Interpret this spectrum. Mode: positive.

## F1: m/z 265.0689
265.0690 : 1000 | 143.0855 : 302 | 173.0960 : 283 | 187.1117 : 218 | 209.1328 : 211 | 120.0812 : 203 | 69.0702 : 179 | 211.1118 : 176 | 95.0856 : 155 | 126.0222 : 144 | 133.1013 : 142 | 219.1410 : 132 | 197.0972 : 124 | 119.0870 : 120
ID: Ion formula C12H10N4NaO2+; adduct and structure open. Another ion of the same compound would help confirm this. Much of the strong signal is not assigned to this ion. Observed at 167 s.

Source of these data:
Organism: Mus musculus
Mass spectrometer: Q-Exactive
Preparation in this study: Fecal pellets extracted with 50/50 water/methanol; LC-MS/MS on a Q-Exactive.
Setting: On counter
Dose: 8 weeks
Medium: high-fat diet
Extract: 50/50 water/methanol
Material: feces
Latitude and longitude as deposited: 32.84 N, 117.26 W
Time: collection 9
Treatment: room air control
Cage: 4
Genotype: LDLR knockout
Title: Mouse Fecal Metabolites
Keywords: Mouse, Fecal, Feces
